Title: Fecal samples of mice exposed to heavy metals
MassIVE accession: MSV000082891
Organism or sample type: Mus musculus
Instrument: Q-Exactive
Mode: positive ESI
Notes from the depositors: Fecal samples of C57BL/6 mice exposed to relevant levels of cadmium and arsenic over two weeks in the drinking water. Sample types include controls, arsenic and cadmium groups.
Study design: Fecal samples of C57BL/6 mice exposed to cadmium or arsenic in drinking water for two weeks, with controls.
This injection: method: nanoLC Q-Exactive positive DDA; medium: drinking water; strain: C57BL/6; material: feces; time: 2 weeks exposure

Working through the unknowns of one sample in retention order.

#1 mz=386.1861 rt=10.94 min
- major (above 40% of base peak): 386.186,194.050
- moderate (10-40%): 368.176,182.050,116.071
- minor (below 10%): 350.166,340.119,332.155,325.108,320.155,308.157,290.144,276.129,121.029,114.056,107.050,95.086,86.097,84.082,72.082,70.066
Candidate ion formulas, none certain: C15H34NO6P2+, score 0.19. Mass differences fit H2O to 368.176, 2 H2O to 350.166, 3 H2O to 332.155. Fragments with one fitting formula: 116.071 C5H10NO2+, 114.056 C5H8NO2+, 107.050 C7H7O+, 86.097 C5H12N+, 84.082 C5H10N+, 70.066 C4H8N+.

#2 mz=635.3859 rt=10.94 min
- major (above 40% of base peak): 89.060 [C4H9O2+ (*CCOCCO)]
- moderate (10-40%): 133.086 [C6H13O3+ (*CCOCCOCCO)],87.045 [C4H7O2+]
- minor (below 10%): 298.141,177.113 [C8H17O4+ (*CCOCCOCCOCCO)],86.097,70.066
Likely HO-PEG14-OH, OCCOCCOCCOCCOCCOCCOCCOCCOCCOCCOCCOCCOCCOCCO (C28H58O15, [M+H]+). Class: Organooxygen compounds. Confidence 0.81.
Chance of each structure for C28H58O15 [M+H]+: HO-PEG14-OH, OCCOCCOCCOCCOCCOCCOCCOCCOCCOCCOCCOCCOCCOCCO (0.81); not listed (0.19)

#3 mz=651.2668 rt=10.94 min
- major (above 40% of base peak): 359.197 [C20H27N2O4+],341.187 [C20H25N2O3+],303.135 [C16H19N2O4+],287.140 [C16H19N2O3+],148.076 [C9H10NO+],140.071 [C7H10NO2+]
- moderate (10-40%): 448.188 [C25H26N3O5+],387.193 [C21H27N2O5+],377.208 [C20H29N2O5+],369.182 [C21H25N2O4+],339.171 [C20H23N2O3+],311.176 [C19H23N2O2+],264.124 [C14H18NO4+],116.071 [C5H10NO2+],86.097 [C5H12N+]
- minor (below 10%): 474.168 [C26H24N3O6+],452.257 [C26H34N3O4+],449.196,406.177 [C23H24N3O4+],351.172 [C21H23N2O3+],323.177 [C20H23N2O2+],313.119 [C17H17N2O4+],285.124 [C16H17N2O3+],282.135 [C14H20NO5+],261.160 [C15H21N2O2+],233.165 [C14H21N2O+],229.155 [C11H21N2O3+],212.129 [C11H18NO3+],174.055 [C10H8NO2+],146.060 [C9H8NO+],122.061 [C7H8NO+],120.081 [C8H10N+],70.066 [C4H8N+]
Likely formula C33H38N4O10 ([M+H]+, ion C33H39N4O10+). Confidence 0.78.

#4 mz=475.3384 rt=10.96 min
- major (above 40% of base peak): 293.212,147.113 [C6H15N2O2+],130.087 [C6H12NO2+],84.082 [C5H10N+]
- moderate (10-40%): 475.339 [C24H47N2O7+ (precursor)],457.329 [C24H45N2O6+ (loss of H2O)],275.201,271.203 [C14H27N2O3+],259.203 [C13H27N2O3+],249.111 [C9H17N2O6+],151.112 [C10H15O+],139.112 [C9H15O+],129.103 [C6H13N2O+],128.071 [C6H10NO2+],86.097 [C5H12N+],70.066 [C4H8N+]
- minor (below 10%): 439.319 [C24H43N2O5+ (loss of 2 H2O)],421.307 [C24H41N2O4+ (loss of 3 H2O)],343.224 [C17H31N2O5+],331.223 [C16H31N2O5+],311.222 [C18H31O4+],223.133 [C13H19O3+],211.133 [C12H19O3+],193.123 [C12H17O2+],189.126,177.128 [C12H17O+],173.118 [C9H17O3+],155.107 [C9H15O2+],130.051 [C5H8NO3+],120.081 [C8H10N+],116.071 [C5H10NO2+],110.072,109.102 [C8H13+],107.050 [C7H7O+],99.081 [C6H11O+],72.082 [C4H10N+]
Tentative composition C24H47N2O7+. Confidence 0.59.

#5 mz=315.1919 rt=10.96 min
- major (above 40% of base peak): 110.097 [C7H12N+],84.082 [C5H10N+]
- moderate (10-40%): 199.109 [C9H15N2O3+],173.129 [C8H17N2O2+],156.102 [C8H14NO2+],154.087 [C8H12NO2+],130.087 [C6H12NO2+],127.124 [C7H15N2+],116.071 [C5H10NO2+],112.113 [C7H14N+],86.097 [C5H12N+],70.066 [C4H8N+],58.066 [C3H8N+]
- minor (below 10%): 271.203 [C14H27N2O3+ (loss of CO2)],227.213 [C13H27N2O+ (loss of C2O4)],182.155 [C11H20NO+],136.076 [C8H10NO+],128.071 [C6H10NO2+],110.072,99.081 [C6H11O+],71.087 [C5H11+]
Tentative composition C15H27N2O5+. This spectrum alone may not be enough to confirm it. Confidence 0.67.

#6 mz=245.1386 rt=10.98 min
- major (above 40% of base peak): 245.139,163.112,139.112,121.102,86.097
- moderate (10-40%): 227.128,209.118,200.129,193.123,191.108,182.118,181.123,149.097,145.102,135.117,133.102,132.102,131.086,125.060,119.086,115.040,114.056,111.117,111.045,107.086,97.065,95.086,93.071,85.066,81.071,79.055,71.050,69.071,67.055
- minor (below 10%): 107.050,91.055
Mass differences fit H2O to 227.128, 2 H2O to 209.118, 3 H2O to 191.108, CH2O2 + H2O to 181.123. Fragments with one fitting formula: 135.117 C10H15+, 125.060 C7H9O2+, 121.102 C9H13+, 115.040 C5H7O3+, 111.117 C8H15+, 111.045 C6H7O2+, 107.086 C8H11+, 97.065 C6H9O+, 95.086 C7H11+, 93.071 C7H9+, 91.055 C7H7+, 86.097 C5H12N+, 85.066 C5H9O+, 81.071 C6H9+, 79.055 C6H7+, 71.050 C4H7O+, 69.071 C5H9+, 67.055 C5H7+.

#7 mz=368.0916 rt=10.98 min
- major (above 40% of base peak): 148.040 [C8H6NO2+],146.027 [C5H8NO2S+],118.033 [C4H8NOS+]
- moderate (10-40%): 76.040 [C2H6NO2+],76.022 [C2H6NS+],70.066 [C4H8N+]
- minor (below 10%): 350.236,332.224,213.124,189.034,184.075,116.071 [C5H10NO2+],110.072 [C5H8N3+],86.097 [C5H12N+],84.082 [C5H10N+],72.082 [C4H10N+]
Likely formula C15H17N3O6S ([M+H]+, ion C15H18N3O6S+). Confidence 0.71.
Chance of each structure for C15H17N3O6S [M+H]+: CC(=O)NC(CSC(=O)c1ccccc1NC=O)C(=O)NCC(=O)O (in silico) (0.12); not listed (0.88)

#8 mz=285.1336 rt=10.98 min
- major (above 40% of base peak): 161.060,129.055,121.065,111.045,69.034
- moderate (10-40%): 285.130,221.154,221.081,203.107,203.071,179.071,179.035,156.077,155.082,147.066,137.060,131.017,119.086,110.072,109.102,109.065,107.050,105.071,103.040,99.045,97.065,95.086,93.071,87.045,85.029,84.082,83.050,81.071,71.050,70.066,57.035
Mass differences fit C6H8O6 to 109.102, C6H12O6 to 105.071. Fragments with one fitting formula: 156.077 C6H10N3O2+, 129.055 C6H9O3+, 121.065 C8H9O+, 119.086 C9H11+, 111.045 C6H7O2+, 110.072 C5H8N3+, 109.102 C8H13+, 109.065 C7H9O+, 107.050 C7H7O+, 105.071 C8H9+, 103.040 C4H7O3+, 99.045 C5H7O2+, 97.065 C6H9O+, 95.086 C7H11+, 93.071 C7H9+, 87.045 C4H7O2+, 85.029 C4H5O2+, 84.082 C5H10N+, 83.050 C5H7O+, 81.071 C6H9+, 71.050 C4H7O+, 70.066 C4H8N+, 69.034 C4H5O+, 57.035 C3H5O+.

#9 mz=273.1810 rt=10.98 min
- major (above 40% of base peak): 128.107 [C7H14NO+],118.087 [C5H12NO2+],101.060 [C5H9O2+]
- moderate (10-40%): 169.086 [C9H13O3+],100.076 [C5H10NO+],86.097 [C5H12N+],84.082 [C5H10N+]
- minor (below 10%): 246.052,237.113,219.138,202.062,195.102 [C11H15O3+ (loss of C2H10N2O)],191.107 [C12H15O2+ (loss of CH10N2O2)],173.133,167.107 [C10H15O2+],159.117 [C12H15+],156.102 [C8H14NO2+],145.102 [C11H13+],127.076 [C7H11O2+],123.081 [C8H11O+],121.102 [C9H13+],114.103,111.045 [C6H7O2+],109.065 [C7H9O+],107.086 [C8H11+],99.045 [C5H7O2+],97.065 [C6H9O+],95.086 [C7H11+],93.071 [C7H9+],81.071 [C6H9+],70.066 [C4H8N+],55.055 [C4H7+]
Likely formula C13H24N2O4 ([M+H]+, ion C13H25N2O4+). Class: Carboxylic acids and derivatives. This scan alone may not settle the call. Confidence 0.85.

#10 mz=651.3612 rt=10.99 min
- major (above 40% of base peak): 387.192 [C21H27N2O5+],369.182 [C21H25N2O4+],359.197 [C20H27N2O4+],341.187 [C20H25N2O3+],339.171 [C20H23N2O3+],311.176 [C19H23N2O2+],303.135 [C16H19N2O4+],287.140 [C16H19N2O3+],148.076 [C9H10NO+],140.071 [C7H10NO2+]
- moderate (10-40%): 500.277 [C27H38N3O6+],482.267,474.168,452.256,449.195 [C22H29N2O8+],448.188 [C22H28N2O8+•],405.204 [C21H29N2O6+],377.208 [C20H29N2O5+],351.171 [C21H23N2O3+],313.119 [C17H17N2O4+],285.124 [C16H17N2O3+],282.135 [C14H20NO5+],264.124 [C14H18NO4+],261.160 [C15H21N2O2+],229.155 [C11H21N2O3+],212.128 [C11H18NO3+],122.061 [C7H8NO+],116.071 [C5H10NO2+]
- minor (below 10%): 615.246,475.174,406.175,323.177 [C20H23N2O2+],288.143,233.166 [C14H21N2O+],174.055 [C10H8NO2+],120.081 [C8H10N+]
Likely formula C32H50N4O10 ([M+H]+, ion C32H51N4O10+). This scan alone may not settle the call. Confidence 0.84.
Chance of each structure for C32H50N4O10 [M+H]+: CC(C)CC(NC(=O)C(Cc1ccccc1)NCC(=O)C(O)C(O)C(O)CO)C(=O)NC(CC(C)C)C(=O)N1CCCC1C(=O)O (in silico) (0.14); not listed (0.86)

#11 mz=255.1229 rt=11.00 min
- major (above 40% of base peak): 201.092 [C13H13O2+ (loss of 3 H2O)],177.092 [C11H13O2+ (loss of C2H6O3)]
- moderate (10-40%): 238.108,219.102 [C13H15O3+ (loss of 2 H2O)],209.093,191.107 [C12H15O2+ (loss of CH2O2 + H2O)],175.076 [C11H11O2+ (loss of C2H8O3)],173.097 [C12H13O+ (loss of CH6O4)],149.097 [C10H13O+],123.045 [C7H7O2+]
- minor (below 10%): 237.041,219.136,210.113,163.076 [C10H11O2+ (loss of C3H8O3)],159.117 [C12H15+ (loss of CH4O5)],149.060 [C9H9O2+],107.086 [C8H11+],85.066 [C5H9O+],81.071 [C6H9+]
Tentative composition C13H19O5+. This scan alone may not settle the call. Confidence 0.77.

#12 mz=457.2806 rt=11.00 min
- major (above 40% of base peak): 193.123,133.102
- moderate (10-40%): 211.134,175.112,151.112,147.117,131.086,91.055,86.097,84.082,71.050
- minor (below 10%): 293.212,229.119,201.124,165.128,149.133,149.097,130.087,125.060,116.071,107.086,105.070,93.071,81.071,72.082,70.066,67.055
Fragments with one fitting formula: 149.133 C11H17+, 147.117 C11H15+, 133.102 C10H13+, 131.086 C10H11+, 116.071 C5H10NO2+, 107.086 C8H11+, 91.055 C7H7+, 86.097 C5H12N+, 84.082 C5H10N+, 71.050 C4H7O+, 70.066 C4H8N+, 67.055 C5H7+.

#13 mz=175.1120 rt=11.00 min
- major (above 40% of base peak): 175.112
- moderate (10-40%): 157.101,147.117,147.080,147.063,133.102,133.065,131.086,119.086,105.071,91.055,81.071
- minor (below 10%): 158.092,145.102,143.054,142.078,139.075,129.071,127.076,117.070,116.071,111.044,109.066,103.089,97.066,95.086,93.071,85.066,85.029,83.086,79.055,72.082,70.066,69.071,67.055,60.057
Mass differences fit H2O to 157.101, CO to 147.117, C2H4 to 147.080, C2H2O to 133.102. Fragments with one fitting formula: 157.101 C12H13+, 147.117 C11H15+, 145.102 C11H13+, 133.102 C10H13+, 131.086 C10H11+, 129.071 C10H9+, 119.086 C9H11+, 117.070 C9H9+, 109.066 C7H9O+, 105.071 C8H9+, 97.066 C6H9O+, 95.086 C7H11+, 93.071 C7H9+, 91.055 C7H7+, 85.066 C5H9O+, 83.086 C6H11+, 81.071 C6H9+, 79.055 C6H7+, 69.071 C5H9+, 67.055 C5H7+.

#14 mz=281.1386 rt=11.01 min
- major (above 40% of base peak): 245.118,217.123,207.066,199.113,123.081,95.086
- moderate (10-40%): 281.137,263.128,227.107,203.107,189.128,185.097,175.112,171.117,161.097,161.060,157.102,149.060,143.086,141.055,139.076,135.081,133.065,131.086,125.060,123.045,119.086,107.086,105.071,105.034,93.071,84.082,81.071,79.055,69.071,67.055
Mass differences fit H2O to 263.128, 2 H2O to 245.118, 3 H2O to 227.107, CH2O2 + H2O to 217.123. Fragments with one fitting formula: 171.117 C13H15+, 157.102 C12H13+, 143.086 C11H11+, 131.086 C10H11+, 123.045 C7H7O2+, 119.086 C9H11+, 107.086 C8H11+, 105.071 C8H9+, 95.086 C7H11+, 93.071 C7H9+, 84.082 C5H10N+, 81.071 C6H9+, 79.055 C6H7+, 69.071 C5H9+, 67.055 C5H7+.

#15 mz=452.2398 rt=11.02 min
- major (above 40% of base peak): 146.082 [C6H12NO3+]
- moderate (10-40%): 259.166 [C12H23N2O4+],100.076 [C5H10NO+],86.097 [C5H12N+]
- minor (below 10%): 241.155 [C12H21N2O3+],213.160 [C11H21N2O2+],70.066 [C4H8N+]
Likely formula C22H33N3O7 ([M+H]+, ion C22H34N3O7+). Class: Carboxylic acids and derivatives. Confidence 0.89.

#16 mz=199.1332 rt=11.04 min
- major (above 40% of base peak): 140.047
- moderate (10-40%): 181.123 [C11H17O2+ (loss of H2O)],163.112 [C11H15O+ (loss of 2 H2O)],155.071 [C8H11O3+ (loss of C3H8)],153.128 [C10H17O+ (loss of CH2O2)],145.102 [C11H13+ (loss of 3 H2O)],135.117 [C10H15+ (loss of CH2O2 + H2O)],135.081 [C9H11O+ (loss of C2H8O2)],123.045,121.102 [C9H13+ (loss of C2H6O3)],95.050 [C6H7O+],93.071 [C7H9+]
- minor (below 10%): 181.050,163.076,153.092 [C9H13O2+ (loss of C2H6O)],123.081 [C8H11O+ (loss of C3H8O2)],111.117 [C8H15+ (loss of C3H4O3)],111.081 [C7H11O+ (loss of C4H8O2)],107.086 [C8H11+ (loss of C3H8O3)],95.086 [C7H11+],81.071 [C6H9+],69.071 [C5H9+]
Likely formula C11H18O3 ([M+H]+, ion C11H19O3+). Confidence 0.81.
